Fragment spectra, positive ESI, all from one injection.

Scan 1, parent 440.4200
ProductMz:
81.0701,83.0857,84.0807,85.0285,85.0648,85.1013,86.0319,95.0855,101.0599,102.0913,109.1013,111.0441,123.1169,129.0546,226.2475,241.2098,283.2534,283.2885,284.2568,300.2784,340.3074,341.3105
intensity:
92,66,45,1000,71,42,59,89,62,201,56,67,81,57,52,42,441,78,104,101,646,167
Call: Fragments with one fitting formula: 109.1013 C8H13+, 95.0855 C7H11+, 85.0285 C4H5O2+, 83.0857 C6H11+, 81.0701 C6H9+. Retention 7.5 min.

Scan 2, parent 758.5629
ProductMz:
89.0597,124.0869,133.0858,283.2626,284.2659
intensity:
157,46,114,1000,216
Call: Likely CCCCCCCCCCCCCCCC(=O)OCCOCCOCCOCCOCCOCCOCCOCCOCCOCCOCCO or a close isomer (C38H76O13, [M+NH4]+). Class: Fatty Acyls. (p = 0.72). Retention 7.5 min.
Peak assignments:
  283.2626: C18H35O2+
  133.0858: C6H13O3+
  89.0597: C4H9O2+
Possible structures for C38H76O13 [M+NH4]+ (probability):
  CCCCCCCCCCCCCCCC(=O)OCCOCCOCCOCCOCCOCCOCCOCCOCCOCCOCCO (0.72)
  something else (0.28)

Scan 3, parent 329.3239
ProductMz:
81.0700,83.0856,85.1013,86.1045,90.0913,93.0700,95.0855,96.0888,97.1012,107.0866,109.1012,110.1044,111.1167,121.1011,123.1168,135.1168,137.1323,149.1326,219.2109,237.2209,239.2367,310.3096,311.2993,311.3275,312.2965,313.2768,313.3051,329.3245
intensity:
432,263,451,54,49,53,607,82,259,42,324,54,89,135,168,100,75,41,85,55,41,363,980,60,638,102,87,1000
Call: Best ion formula, uncertain: C20H42NO2+. The selected precursor is its M+1 isotope peak. (p = 0.59). Retention 7.5 min.

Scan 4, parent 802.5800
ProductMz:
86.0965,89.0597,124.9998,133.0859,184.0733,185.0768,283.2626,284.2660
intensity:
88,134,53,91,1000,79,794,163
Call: Fragments with one fitting formula: 89.0597 C4H9O2+, 86.0965 C5H12N+. Retention 7.5 min.

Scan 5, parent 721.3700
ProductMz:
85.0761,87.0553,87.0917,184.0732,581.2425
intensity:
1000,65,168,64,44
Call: Fragments with one fitting formula: 87.0917 C4H11N2+, 87.0553 C3H7N2O+, 85.0761 C4H9N2+. Retention 7.5 min.

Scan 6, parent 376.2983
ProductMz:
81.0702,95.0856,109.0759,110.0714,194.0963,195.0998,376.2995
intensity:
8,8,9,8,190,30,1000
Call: Best ion formula, uncertain: C27H38N+. (p = 0.64). Retention 7.5 min.
Peak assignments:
  376.2995: C27H38N+ precursor
  194.0963: C14H12N+
  95.0856: C7H11+
  81.0702: C6H9+

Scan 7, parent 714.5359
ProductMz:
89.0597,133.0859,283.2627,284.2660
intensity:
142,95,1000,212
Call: Likely CCCCCCCCCCCCCCCC(=O)OCCOCCOCCOCCOCCOCCOCCOCCOCCOCCO or a close isomer (C36H72O12, [M+NH4]+). Class: Fatty Acyls. (p = 0.74). Retention 7.5 min.
Peak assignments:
  283.2627: C18H35O2+
  133.0859: C6H13O3+
  89.0597: C4H9O2+
Possible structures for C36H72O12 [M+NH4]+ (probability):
  CCCCCCCCCCCCCCCC(=O)OCCOCCOCCOCCOCCOCCOCCOCCOCCOCCO (0.74)
  something else (0.26)

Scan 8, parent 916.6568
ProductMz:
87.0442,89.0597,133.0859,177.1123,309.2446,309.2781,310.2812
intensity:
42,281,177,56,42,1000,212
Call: Likely CCCCCCCCC=CCCCCCCCC(=O)OCCOCCOCCOCCOCCOCCOCCOCCOCCOCCOCCOCCOCCOCCO or a close isomer (C46H90O16, [M+NH4]+). (p = 0.74). Retention 7.5 min.
Peak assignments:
  309.2781: C20H37O2+
  177.1123: C8H17O4+
  133.0859: C6H13O3+
  89.0597: C4H9O2+
  87.0442: C4H7O2+
Possible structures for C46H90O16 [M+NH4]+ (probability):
  CCCCCCCCC=CCCCCCCCC(=O)OCCOCCOCCOCCOCCOCCOCCOCCOCCOCCOCCOCCOCCOCCO (0.74)
  something else (0.26)

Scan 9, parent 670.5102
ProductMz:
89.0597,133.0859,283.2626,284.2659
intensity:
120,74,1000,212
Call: Likely CCCCCCCCCCCCCCCC(=O)OCCOCCOCCOCCOCCOCCOCCOCCOCCO or a close isomer (C34H68O11, [M+NH4]+). Class: Fatty Acyls. (p = 0.71). Retention 7.6 min.
Peak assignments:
  283.2626: C18H35O2+
  133.0859: C6H13O3+
  89.0597: C4H9O2+
Possible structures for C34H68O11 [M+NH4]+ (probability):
  CCCCCCCCCCCCCCCC(=O)OCCOCCOCCOCCOCCOCCOCCOCCOCCO (0.71)
  something else (0.29)

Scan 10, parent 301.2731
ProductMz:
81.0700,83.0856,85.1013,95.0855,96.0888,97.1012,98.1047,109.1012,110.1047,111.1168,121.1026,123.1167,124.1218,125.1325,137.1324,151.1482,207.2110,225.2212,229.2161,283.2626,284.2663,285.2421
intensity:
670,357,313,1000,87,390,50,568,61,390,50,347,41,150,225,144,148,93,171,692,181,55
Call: Tentatively the lipid FA 15:0 ester of propylene glycol (C18H36O3, [M+H]+). (p = 0.62). Retention 7.6 min.
Peak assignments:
  285.2421: C17H33O3+ loss of CH4
  283.2626: C18H35O2+ loss of H2O
  229.2161: C14H29O2+ loss of C4H8O
  225.2212: C15H29O+ loss of C3H8O2
  207.2110: C15H27+ loss of C3H10O3
  151.1482: C11H19+
  137.1324: C10H17+
  125.1325: C9H17+
  111.1168: C8H15+
  109.1012: C8H13+
  97.1012: C7H13+
  95.0855: C7H11+
  85.1013: C6H13+
  83.0856: C6H11+
  81.0700: C6H9+

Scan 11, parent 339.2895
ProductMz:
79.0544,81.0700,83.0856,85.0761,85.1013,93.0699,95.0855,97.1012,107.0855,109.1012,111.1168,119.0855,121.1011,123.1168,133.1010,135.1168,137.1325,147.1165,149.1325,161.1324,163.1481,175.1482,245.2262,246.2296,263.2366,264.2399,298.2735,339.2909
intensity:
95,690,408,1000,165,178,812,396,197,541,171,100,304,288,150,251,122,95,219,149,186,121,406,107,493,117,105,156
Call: Composition C21H39O3+; not identified further. (p = 0.99). Retention 7.6 min.
Peak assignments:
  339.2909: C21H39O3+ precursor
  263.2366: C18H31O+ loss of C3H8O2
  245.2262: C18H29+ loss of C3H10O3
  175.1482: C13H19+
  163.1481: C12H19+
  161.1324: C12H17+
  149.1325: C11H17+
  147.1165: C11H15+
  137.1325: C10H17+
  133.1010: C10H13+
  119.0855: C9H11+
  111.1168: C8H15+
  109.1012: C8H13+
  107.0855: C8H11+
  97.1012: C7H13+
  95.0855: C7H11+
  93.0699: C7H9+
  85.1013: C6H13+
  83.0856: C6H11+
  81.0700: C6H9+
  79.0544: C6H7+
Possible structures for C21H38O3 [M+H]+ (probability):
  3-hydroxypropyl (9Z,12Z)-octadeca-9,12-dienoate, CCCCCC=CCC=CCCCCCCCC(=O)OCCCO (0.18)
  something else (0.82)

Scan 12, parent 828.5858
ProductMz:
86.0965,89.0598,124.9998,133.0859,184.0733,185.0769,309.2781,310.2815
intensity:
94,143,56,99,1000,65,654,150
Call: Fragments with one fitting formula: 89.0598 C4H9O2+, 86.0965 C5H12N+. Retention 7.6 min.

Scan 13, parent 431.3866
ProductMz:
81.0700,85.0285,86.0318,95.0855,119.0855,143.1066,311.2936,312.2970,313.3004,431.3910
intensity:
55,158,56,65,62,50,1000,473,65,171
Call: Fragments with one fitting formula: 119.0855 C9H11+, 95.0855 C7H11+, 85.0285 C4H5O2+, 81.0700 C6H9+. Retention 7.6 min.

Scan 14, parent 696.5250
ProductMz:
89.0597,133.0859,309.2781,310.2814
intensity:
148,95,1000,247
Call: Tentatively CCCCCCCCC=CCCCCCCCC(=O)OCCOCCOCCOCCOCCOCCOCCOCCOCCO or a related isomer (C36H70O11, [M+NH4]+). Class: Fatty Acyls. (p = 0.65). Retention 7.7 min.
Peak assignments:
  309.2781: C20H37O2+
  133.0859: C6H13O3+
  89.0597: C4H9O2+
Possible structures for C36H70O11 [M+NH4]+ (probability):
  CCCCCCCCC=CCCCCCCCC(=O)OCCOCCOCCOCCOCCOCCOCCOCCOCCO (0.65)
  something else (0.35)

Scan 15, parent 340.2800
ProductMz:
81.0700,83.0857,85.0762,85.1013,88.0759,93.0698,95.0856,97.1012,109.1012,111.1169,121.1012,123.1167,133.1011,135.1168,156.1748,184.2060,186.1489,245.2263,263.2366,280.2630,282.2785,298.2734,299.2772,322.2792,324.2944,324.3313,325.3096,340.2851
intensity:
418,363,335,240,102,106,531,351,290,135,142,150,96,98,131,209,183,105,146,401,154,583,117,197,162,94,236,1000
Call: Fragments with one fitting formula: 156.1748 C10H22N+, 133.1011 C10H13+, 111.1169 C8H15+, 109.1012 C8H13+, 97.1012 C7H13+, 95.0856 C7H11+, 93.0698 C7H9+, 88.0759 C4H10NO+, 85.1013 C6H13+, 85.0762 C4H9N2+, 83.0857 C6H11+, 81.0700 C6H9+. Retention 7.8 min.

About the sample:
Organisms in the study include: Homo sapiens, Propionibacterium acnes
Instrument: Q Exactive
Study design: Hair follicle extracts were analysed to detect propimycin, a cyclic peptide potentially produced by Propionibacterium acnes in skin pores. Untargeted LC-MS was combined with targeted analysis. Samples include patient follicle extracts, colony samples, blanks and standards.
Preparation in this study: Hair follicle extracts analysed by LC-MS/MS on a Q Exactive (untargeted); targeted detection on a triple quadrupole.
Data set: hair follicles propimycin detection
Repository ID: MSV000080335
